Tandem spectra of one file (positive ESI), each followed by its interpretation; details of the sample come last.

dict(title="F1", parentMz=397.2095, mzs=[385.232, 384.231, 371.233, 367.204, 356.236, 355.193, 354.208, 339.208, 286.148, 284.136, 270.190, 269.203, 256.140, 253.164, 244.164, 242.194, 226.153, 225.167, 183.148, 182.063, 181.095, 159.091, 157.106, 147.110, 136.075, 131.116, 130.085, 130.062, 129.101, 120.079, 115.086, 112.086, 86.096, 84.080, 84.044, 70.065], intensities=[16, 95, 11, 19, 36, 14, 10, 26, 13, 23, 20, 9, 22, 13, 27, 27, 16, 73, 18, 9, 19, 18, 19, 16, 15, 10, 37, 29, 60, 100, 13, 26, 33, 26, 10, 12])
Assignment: By mass alone: 115.086 C5H11N2O+, 86.096 C5H12N+, 84.044 C4H6NO+, 70.065 C4H8N+. Often a marker: 86.096 (leucine or isoleucine immonium); isomers are possible. RT 205 s.

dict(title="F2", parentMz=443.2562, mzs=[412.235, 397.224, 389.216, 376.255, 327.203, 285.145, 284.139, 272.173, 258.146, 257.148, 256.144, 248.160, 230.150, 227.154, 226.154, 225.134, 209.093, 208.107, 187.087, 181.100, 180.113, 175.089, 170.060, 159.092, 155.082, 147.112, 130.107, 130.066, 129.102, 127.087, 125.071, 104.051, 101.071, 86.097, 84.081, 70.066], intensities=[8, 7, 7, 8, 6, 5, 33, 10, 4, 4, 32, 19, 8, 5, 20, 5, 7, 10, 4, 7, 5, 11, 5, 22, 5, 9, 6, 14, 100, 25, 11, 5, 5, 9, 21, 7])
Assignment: By mass alone: 159.092 C10H11N2+, 130.066 C9H8N+, 129.102 C6H13N2O+, 127.087 C6H11N2O+, 125.071 C6H9N2O+, 86.097 C5H12N+, 84.081 C5H10N+, 70.066 C4H8N+. Often a marker: 159.092 (tryptophan immonium), 84.081 (lysine or pipecolate immonium); isomers are possible. RT 195 s.

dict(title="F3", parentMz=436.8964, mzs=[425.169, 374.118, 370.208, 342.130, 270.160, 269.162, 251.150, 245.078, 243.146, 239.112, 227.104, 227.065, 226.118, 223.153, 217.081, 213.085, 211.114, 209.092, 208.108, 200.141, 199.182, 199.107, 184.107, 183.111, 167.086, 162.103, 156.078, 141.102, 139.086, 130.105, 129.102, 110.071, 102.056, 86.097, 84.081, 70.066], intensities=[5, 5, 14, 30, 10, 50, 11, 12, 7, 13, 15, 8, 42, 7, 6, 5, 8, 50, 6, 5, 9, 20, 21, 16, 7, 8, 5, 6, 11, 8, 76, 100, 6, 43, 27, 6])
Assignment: By mass alone: 162.103 C9H12N3+, 110.071 C5H8N3+, 102.056 C4H8NO2+, 86.097 C5H12N+, 84.081 C5H10N+, 70.066 C4H8N+. Often a marker: 110.071 (histidine immonium), 86.097 (leucine or isoleucine immonium), 84.081 (lysine or pipecolate immonium); isomers are possible. RT 197 s.

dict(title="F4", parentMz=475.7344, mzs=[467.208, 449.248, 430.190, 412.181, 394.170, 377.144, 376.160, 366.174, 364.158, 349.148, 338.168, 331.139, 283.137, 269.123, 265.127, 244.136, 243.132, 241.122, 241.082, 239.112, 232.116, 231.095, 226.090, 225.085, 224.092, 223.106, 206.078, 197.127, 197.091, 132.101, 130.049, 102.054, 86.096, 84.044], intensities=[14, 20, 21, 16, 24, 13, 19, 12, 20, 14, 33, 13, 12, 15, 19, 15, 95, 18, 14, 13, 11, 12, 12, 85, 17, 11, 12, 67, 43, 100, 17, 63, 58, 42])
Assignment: By mass alone: 102.054 C4H8NO2+, 86.096 C5H12N+, 84.044 C4H6NO+. Often a marker: 86.096 (leucine or isoleucine immonium), 84.044 (glutamate or glutamine fragment); isomers are possible. RT 200 s.

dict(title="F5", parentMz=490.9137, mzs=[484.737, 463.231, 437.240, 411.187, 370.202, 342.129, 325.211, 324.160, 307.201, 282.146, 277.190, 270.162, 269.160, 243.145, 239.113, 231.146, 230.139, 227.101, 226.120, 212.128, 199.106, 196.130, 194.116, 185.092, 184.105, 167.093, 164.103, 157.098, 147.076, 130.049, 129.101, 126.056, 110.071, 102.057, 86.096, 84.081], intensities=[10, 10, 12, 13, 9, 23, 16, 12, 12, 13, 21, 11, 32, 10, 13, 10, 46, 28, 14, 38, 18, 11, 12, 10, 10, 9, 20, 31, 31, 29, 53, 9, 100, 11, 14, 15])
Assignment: By mass alone: 157.098 C7H13N2O2+, 147.076 C5H11N2O3+, 130.049 C5H8NO3+, 110.071 C5H8N3+, 86.096 C5H12N+, 84.081 C5H10N+. Often a marker: 110.071 (histidine immonium), 84.081 (lysine or pipecolate immonium); isomers are possible. RT 197 s.

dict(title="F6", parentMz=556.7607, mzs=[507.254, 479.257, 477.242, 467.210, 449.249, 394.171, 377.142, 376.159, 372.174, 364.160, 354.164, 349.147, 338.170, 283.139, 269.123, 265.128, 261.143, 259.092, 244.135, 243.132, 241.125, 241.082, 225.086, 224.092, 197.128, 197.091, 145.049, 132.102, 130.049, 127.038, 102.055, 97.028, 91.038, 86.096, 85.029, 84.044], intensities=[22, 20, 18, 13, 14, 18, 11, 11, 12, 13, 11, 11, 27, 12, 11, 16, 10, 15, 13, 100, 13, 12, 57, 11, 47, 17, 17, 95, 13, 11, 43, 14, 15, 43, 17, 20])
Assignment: By mass alone: 102.055 C4H8NO2+, 91.038 C3H7O3+, 86.096 C5H12N+, 85.029 C4H5O2+, 84.044 C4H6NO+. Often a marker: 86.096 (leucine or isoleucine immonium), 84.044 (glutamate or glutamine fragment); isomers are possible. RT 198 s.

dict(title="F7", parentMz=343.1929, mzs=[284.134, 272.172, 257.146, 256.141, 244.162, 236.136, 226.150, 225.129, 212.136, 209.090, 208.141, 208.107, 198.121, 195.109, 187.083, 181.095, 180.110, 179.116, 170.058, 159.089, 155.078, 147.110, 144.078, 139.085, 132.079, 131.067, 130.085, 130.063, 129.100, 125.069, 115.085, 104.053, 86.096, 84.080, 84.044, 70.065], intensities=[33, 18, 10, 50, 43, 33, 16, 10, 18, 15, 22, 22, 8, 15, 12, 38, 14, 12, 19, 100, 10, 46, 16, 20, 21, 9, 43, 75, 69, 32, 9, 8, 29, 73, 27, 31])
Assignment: By mass alone: 86.096 C5H12N+, 84.080 C5H10N+, 84.044 C4H6NO+, 70.065 C4H8N+. Often a marker: 86.096 (leucine or isoleucine immonium), 84.080 (lysine or pipecolate immonium), 84.044 (glutamate or glutamine fragment); isomers are possible. RT 204 s.

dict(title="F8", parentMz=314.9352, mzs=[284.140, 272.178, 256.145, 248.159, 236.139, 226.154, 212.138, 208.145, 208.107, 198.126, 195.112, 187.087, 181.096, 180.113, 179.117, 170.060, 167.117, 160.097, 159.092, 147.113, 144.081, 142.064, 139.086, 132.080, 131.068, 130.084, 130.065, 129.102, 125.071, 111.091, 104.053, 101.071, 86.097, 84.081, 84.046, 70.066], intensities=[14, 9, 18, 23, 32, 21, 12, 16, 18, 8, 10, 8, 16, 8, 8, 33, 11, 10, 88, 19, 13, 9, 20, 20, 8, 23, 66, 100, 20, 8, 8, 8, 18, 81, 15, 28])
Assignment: By mass alone: 111.091 C6H11N2+, 101.071 C4H9N2O+, 86.097 C5H12N+, 84.081 C5H10N+. Often a marker: 86.097 (leucine or isoleucine immonium), 84.081 (lysine or pipecolate immonium); isomers are possible. RT 193 s.

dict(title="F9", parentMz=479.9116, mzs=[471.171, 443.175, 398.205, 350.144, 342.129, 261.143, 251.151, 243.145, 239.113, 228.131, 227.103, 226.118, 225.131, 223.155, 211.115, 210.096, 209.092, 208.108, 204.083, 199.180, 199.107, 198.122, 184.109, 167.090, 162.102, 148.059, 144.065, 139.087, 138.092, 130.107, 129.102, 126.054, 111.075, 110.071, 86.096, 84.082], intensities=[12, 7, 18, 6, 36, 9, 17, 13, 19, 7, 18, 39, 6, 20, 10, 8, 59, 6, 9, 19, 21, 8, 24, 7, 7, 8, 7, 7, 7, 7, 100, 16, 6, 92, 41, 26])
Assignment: By mass alone: 162.102 C9H12N3+, 139.087 C7H11N2O+, 138.092 C8H12NO+, 129.102 C6H13N2O+, 110.071 C5H8N3+, 86.096 C5H12N+. Often a marker: 110.071 (histidine immonium), 86.096 (leucine or isoleucine immonium); isomers are possible. RT 195 s.

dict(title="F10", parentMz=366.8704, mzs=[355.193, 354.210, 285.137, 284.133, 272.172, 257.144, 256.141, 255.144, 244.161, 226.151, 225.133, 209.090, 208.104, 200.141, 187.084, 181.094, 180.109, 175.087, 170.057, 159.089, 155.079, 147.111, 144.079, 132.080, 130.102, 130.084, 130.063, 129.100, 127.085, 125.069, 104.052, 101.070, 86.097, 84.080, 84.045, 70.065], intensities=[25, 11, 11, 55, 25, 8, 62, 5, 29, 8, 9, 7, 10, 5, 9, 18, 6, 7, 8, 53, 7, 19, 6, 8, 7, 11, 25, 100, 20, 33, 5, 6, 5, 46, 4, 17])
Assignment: By mass alone: 86.097 C5H12N+, 70.065 C4H8N+. Often a marker: 70.065 (proline immonium); isomers are possible. RT 206 s.

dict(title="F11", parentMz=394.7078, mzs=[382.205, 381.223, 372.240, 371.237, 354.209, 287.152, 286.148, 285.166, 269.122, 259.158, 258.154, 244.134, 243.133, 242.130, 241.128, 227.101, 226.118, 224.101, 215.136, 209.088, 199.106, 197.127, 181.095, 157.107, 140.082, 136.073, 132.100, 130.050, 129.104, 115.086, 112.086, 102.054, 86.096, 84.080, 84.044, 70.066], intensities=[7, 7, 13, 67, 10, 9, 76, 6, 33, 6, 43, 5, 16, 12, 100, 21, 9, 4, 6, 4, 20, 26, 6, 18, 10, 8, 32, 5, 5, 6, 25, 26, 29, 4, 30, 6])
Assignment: By mass alone: 140.082 C6H10N3O+, 130.050 C5H8NO3+, 115.086 C5H11N2O+, 102.054 C4H8NO2+, 86.096 C5H12N+, 84.044 C4H6NO+, 70.066 C4H8N+. Often a marker: 86.096 (leucine or isoleucine immonium), 84.044 (glutamate or glutamine fragment); isomers are possible. RT 201 s.

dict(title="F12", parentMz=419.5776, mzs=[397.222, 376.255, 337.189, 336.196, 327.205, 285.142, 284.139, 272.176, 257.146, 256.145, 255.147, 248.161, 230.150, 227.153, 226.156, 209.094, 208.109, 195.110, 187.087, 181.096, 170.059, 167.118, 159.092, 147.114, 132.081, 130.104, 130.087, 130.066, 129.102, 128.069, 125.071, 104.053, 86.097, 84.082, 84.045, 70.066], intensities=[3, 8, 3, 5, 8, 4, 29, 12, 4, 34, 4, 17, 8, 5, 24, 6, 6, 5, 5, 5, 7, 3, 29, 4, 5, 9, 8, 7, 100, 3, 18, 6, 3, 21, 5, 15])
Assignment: By mass alone: 159.092 C10H11N2+, 130.087 C6H12NO2+, 125.071 C6H9N2O+. Often a marker: 159.092 (tryptophan immonium); isomers are possible. RT 194 s.

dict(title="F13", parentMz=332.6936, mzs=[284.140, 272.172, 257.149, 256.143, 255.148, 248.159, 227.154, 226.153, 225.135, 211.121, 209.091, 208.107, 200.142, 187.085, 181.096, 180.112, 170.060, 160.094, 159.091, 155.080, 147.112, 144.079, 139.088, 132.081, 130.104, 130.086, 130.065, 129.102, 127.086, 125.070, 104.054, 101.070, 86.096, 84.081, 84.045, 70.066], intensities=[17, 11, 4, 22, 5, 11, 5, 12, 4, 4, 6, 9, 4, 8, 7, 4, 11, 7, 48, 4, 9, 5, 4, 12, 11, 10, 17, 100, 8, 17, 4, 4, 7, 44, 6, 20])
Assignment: By mass alone: 132.081 C9H10N+, 130.065 C9H8N+, 86.096 C5H12N+, 84.081 C5H10N+, 84.045 C4H6NO+, 70.066 C4H8N+. Often a marker: 130.065 (indole methylene), 84.081 (lysine or pipecolate immonium), 70.066 (proline immonium); isomers are possible. RT 196 s.

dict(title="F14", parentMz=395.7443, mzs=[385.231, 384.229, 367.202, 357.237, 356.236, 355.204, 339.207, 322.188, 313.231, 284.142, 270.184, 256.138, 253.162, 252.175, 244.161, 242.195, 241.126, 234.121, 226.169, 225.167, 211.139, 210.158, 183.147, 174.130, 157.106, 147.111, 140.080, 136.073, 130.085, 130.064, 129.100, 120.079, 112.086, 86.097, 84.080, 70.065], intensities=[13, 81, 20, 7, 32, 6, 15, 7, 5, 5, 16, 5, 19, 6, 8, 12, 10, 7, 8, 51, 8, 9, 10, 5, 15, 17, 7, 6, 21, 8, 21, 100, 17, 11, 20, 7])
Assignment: By mass alone: 86.097 C5H12N+, 70.065 C4H8N+. RT 207 s.

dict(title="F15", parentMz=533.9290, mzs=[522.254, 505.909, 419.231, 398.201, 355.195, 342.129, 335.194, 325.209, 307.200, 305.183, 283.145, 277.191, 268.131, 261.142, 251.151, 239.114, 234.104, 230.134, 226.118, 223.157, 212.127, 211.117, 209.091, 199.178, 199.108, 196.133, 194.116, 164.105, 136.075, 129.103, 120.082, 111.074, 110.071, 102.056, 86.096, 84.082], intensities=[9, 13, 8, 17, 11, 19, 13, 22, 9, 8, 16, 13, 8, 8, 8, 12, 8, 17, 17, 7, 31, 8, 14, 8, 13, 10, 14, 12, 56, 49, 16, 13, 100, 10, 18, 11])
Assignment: By mass alone: 129.103 C6H13N2O+, 120.082 C8H10N+, 110.071 C5H8N3+, 102.056 C4H8NO2+, 86.096 C5H12N+. Often a marker: 120.082 (phenylalanine immonium), 110.071 (histidine immonium), 86.096 (leucine or isoleucine immonium); isomers are possible. RT 195 s.

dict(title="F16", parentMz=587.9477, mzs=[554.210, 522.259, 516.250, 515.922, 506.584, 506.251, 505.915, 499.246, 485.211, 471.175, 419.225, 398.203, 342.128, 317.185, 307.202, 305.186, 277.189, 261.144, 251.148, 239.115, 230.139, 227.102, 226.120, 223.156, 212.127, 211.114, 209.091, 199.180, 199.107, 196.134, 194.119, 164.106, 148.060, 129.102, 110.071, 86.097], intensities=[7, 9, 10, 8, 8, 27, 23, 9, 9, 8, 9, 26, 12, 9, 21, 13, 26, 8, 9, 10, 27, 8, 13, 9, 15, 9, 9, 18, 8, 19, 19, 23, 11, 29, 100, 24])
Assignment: By mass alone: 110.071 C5H8N3+, 86.097 C5H12N+. Often a marker: 110.071 (histidine immonium), 86.097 (leucine or isoleucine immonium); isomers are possible. RT 192 s.

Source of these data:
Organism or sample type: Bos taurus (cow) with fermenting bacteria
Instrument: maXis
Material: milk with yogurt culture
Extract: ethanol-water (19:1)
Method: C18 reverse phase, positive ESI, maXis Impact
Brand: homemade (Horizon milk+Kroger yogurt)
Project: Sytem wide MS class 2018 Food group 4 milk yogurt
